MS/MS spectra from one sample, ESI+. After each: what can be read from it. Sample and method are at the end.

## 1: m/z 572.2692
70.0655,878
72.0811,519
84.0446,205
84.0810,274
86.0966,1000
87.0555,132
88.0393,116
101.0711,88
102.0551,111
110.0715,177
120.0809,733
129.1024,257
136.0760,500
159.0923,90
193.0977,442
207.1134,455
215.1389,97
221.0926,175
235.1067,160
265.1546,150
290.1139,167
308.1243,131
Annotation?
Composition C28H38N5O8+; not identified further. A better scan would help confirm this. RT 3.0 min.
Peak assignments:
  308.1243 C14H18N3O5+
  290.1139 C14H16N3O4+
  265.1546 C14H21N2O3+
  235.1067 C10H13N5O2+•
  221.0926 C11H13N2O3+
  215.1389 C10H19N2O3+
  207.1134 C11H15N2O2+
  193.0977 C10H13N2O2+
  159.0923 C10H11N2+
  136.0760 C8H10NO+
  120.0809 C8H10N+
  110.0715 C5H8N3+
  102.0551 C4H8NO2+
  101.0711 C4H9N2O+
  88.0393 C3H6NO2+
  87.0555 C3H7N2O+
  86.0966 C5H12N+
  84.0810 C5H10N+
  84.0446 C4H6NO+
  72.0811 C4H10N+
  70.0655 C4H8N+

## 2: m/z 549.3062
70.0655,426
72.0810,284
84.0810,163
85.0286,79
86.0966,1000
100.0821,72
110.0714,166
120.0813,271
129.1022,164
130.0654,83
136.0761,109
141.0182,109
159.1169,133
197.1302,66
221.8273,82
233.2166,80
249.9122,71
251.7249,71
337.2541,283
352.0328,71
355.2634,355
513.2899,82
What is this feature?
Fragments with one fitting formula: 159.1169 C12H15+, 136.0761 C8H10NO+, 130.0654 C9H8N+, 120.0813 C8H10N+, 110.0714 C5H8N3+, 86.0966 C5H12N+, 85.0286 C4H5O2+, 84.0810 C5H10N+, 72.0810 C4H10N+, 70.0655 C4H8N+. Commonly read as 120.0813 (phenylalanine immonium), 110.0714 (histidine immonium), 86.0966 (leucine or isoleucine immonium), though other structures fit. No formula scored well. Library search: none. RT 4.0 min.

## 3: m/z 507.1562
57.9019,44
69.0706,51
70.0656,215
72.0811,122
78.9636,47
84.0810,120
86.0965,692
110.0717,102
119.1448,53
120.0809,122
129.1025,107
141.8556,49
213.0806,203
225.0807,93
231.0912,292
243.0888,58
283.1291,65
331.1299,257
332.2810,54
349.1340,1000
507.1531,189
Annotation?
Fragments with one fitting formula: 120.0809 C8H10N+, 86.0965 C5H12N+, 84.0810 C5H10N+, 72.0811 C4H10N+, 70.0656 C4H8N+, 69.0706 C5H9+. Commonly read as 86.0965 (leucine or isoleucine immonium), 70.0656 (proline immonium), though other structures fit. No formula scored well. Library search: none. RT 4.1 min.

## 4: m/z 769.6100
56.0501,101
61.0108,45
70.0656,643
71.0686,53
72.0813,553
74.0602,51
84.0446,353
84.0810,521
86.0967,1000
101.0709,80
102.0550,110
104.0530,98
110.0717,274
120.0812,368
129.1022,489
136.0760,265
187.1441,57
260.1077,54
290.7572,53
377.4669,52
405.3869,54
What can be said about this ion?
Fragments with one fitting formula: 136.0760 C8H10NO+, 120.0812 C8H10N+, 102.0550 C4H8NO2+, 101.0709 C4H9N2O+, 86.0967 C5H12N+, 84.0810 C5H10N+, 84.0446 C4H6NO+, 74.0602 C3H8NO+, 72.0813 C4H10N+, 70.0656 C4H8N+, 56.0501 C3H6N+. Commonly read as 136.0760 (tyrosine immonium), 120.0812 (phenylalanine immonium), 86.0967 (leucine or isoleucine immonium), though other structures fit. No formula scored well. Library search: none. RT 5.4 min.

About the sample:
Sample origin: Mus musculus
Acquired on: Q Exactive
Extract: methanol-water (1:1)
Material: ileum
Method: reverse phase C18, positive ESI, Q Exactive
Project: ABX 3D Mouse Plates 1-16
